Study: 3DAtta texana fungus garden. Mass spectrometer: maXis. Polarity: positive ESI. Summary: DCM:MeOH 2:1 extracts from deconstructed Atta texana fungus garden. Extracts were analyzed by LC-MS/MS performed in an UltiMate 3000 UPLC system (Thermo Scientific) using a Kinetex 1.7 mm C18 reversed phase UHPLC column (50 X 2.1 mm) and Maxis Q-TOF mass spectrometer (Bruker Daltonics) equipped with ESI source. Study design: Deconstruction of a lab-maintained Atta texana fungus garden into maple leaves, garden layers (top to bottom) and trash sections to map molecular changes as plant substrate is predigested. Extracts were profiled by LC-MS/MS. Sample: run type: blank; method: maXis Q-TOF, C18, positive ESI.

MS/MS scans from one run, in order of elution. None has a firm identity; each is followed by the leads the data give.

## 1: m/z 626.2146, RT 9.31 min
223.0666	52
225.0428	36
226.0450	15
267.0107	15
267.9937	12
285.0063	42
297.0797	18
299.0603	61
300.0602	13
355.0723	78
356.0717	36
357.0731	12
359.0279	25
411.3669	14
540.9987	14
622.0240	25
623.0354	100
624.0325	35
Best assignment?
Likely siloxane background ion. Estimated probability 0.95.

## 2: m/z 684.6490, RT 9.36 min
135.1142	8
149.1355	6
252.2714	9
254.2796	7
264.2686	31 C18H34N+
265.2558	25
282.2801	100 C18H36NO+
283.2828	18
300.2927	51
301.2954	11
318.2998	11 C18H40NO3+
384.3811	8 C24H50NO2+
648.6337	23
649.6281	12
666.6390	72 C42H84NO4+ (loss of H2O)
667.6427	29
668.6355	7
684.6556	11 precursor
What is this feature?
Tentative composition C42H86NO5+. The call may need more than this one scan. Estimated probability 0.55.

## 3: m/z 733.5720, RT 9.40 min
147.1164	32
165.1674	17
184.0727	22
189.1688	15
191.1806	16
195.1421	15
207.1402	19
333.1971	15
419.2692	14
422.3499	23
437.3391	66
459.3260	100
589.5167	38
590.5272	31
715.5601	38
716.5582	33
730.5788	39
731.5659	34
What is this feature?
Neutral losses: H2O to 715.5601. Fragments with one fitting formula: 147.1164 C11H15+.

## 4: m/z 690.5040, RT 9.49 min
133.1009	11 C10H13+
137.0941	11
149.1301	14
155.0078	13
177.1636	15 C13H21+
181.1219	28 C11H17O2+
239.2343	13
301.1748	27
313.2723	21 C19H37O3+
393.3491	10 C22H50O3P+
407.3619	15 C23H52O3P+
423.3703	20
437.3464	12
549.4792	14
575.5029	100
576.5049	28
577.5131	10
687.4846	11
Identity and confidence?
Tentative composition C37H73NO8P+. Class: Glycerophospholipids. Estimated probability 0.74.

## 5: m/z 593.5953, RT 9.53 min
95.0865	5
108.0886	4
123.1148	3
147.0630	3
153.1315	3
159.1594	3
236.2463	3
251.1251	3
273.1620	3
289.2278	3
309.3228	23
310.3092	100 C20H40NO+
311.2012	3
311.2717	3
311.3079	24
327.3369	18 C20H43N2O+
328.3403	5
591.4705	3
Best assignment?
Tentative composition C38H77N2O2+. The call may need more than this one scan. Estimated probability 0.68.
Candidates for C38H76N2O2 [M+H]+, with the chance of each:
CCCCCCCCCCCCCCCCCC(=O)NCCNC(=O)CCCCCCCCCCCCCCCCC, p=45%
N-(2-aminoethyl)-N-octadecanoyloctadecanamide, CCCCCCCCCCCCCCCCCC(=O)N(CCN)C(=O)CCCCCCCCCCCCCCCCC, p=3%
something else, p=52%

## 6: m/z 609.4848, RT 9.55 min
107.0852	10 C8H11+
109.0995	3
111.0407	9
135.1160	3
153.0972	3
163.1095	4
165.0909	100 C10H13O2+
166.0922	6
178.0942	5
181.1213	32 C11H17O2+
191.1032	6
203.1080	9
205.1199	7
217.1260	11
315.7086	3
363.2400	4
427.3488	4
430.3766	4
Identity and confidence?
Tentative composition C40H65O4+. This scan alone may not settle the call. Estimated probability 0.80.

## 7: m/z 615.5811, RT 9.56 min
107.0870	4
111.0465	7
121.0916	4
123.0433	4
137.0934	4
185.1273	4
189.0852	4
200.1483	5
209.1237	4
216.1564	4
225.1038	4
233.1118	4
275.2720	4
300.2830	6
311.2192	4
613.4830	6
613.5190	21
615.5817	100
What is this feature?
Composition C38H76N2NaO2+; not identified further. This ion alone may not settle the call.

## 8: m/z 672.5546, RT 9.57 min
135.1186	3
145.1021	4
165.0907	100 C10H13O2+
165.1630	3
166.0912	10
177.0903	3
181.1215	19 C11H17O2+
182.1262	4
203.1078	10
204.1080	2
205.1283	3
327.1974	3
385.2302	4
427.3553	7 C29H47O2+
429.3624	8
575.5027	6 C37H67O4+ (loss of C5H7NO)
609.4863	6 C40H65O4+ (loss of C2H9NO)
610.4900	3
What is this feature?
Tentative composition C42H74NO5+. This scan alone may not settle the call. Estimated probability 0.82.

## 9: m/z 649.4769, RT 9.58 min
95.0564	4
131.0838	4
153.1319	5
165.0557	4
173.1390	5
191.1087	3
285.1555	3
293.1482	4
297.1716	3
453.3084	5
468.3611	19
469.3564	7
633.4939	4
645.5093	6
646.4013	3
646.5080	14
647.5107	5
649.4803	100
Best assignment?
Fragments with one fitting formula: 173.1390 C7H17N4O+.

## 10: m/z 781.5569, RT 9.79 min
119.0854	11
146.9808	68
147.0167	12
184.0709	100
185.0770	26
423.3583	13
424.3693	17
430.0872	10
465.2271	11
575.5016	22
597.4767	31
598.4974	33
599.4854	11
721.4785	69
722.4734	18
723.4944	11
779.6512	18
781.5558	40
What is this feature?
Fragments with one fitting formula: 119.0854 C9H11+.

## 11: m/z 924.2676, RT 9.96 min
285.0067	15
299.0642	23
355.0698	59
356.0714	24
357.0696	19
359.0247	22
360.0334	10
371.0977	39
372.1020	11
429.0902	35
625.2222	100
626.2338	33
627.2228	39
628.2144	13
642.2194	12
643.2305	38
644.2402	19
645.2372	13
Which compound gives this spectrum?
Likely siloxane background ion. This scan alone may not settle the call. Estimated probability 0.93.

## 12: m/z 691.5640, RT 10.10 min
95.0859	7 C7H11+
121.1061	7
137.0961	5 C9H13O+
137.1307	6
142.9515	6
174.1345	5
203.1835	5
215.1465	5
310.2509	8
339.3936	6
575.5101	14
576.5162	8
597.4598	5
673.5533	100 C46H73O3+ (loss of H2O)
674.5592	50
675.5726	9
689.3997	7
691.5657	55 precursor
Best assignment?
Tentative composition C46H75O4+. Estimated probability 0.57.

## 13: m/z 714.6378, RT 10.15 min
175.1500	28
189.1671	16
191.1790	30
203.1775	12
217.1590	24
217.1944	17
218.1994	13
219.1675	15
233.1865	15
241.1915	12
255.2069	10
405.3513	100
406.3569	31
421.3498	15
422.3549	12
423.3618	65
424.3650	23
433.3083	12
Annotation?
No annotation.

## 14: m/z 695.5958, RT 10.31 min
103.0551	6 C8H7+
149.1308	8
159.1126	9
175.1479	100 C13H19+
176.1505	13
191.1793	8 C14H23+
255.2213	8
299.2375	6 C21H31O+
327.2706	10
403.3338	7
421.3463	87 C30H45O+
422.3539	17 C30H46O+•
439.3592	29 C30H47O2+
440.3682	9
575.5053	15 C37H67O4+
576.5148	7
597.4822	18
693.5541	6
Identity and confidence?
Tentative composition C46H79O4+. Estimated probability 0.81.

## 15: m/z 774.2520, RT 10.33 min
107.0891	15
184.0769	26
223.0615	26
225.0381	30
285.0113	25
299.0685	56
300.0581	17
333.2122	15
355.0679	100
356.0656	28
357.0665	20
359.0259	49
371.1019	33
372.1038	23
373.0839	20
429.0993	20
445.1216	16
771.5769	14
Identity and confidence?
Likely siloxane background ion. This scan alone may not settle the call. Estimated probability 0.93.
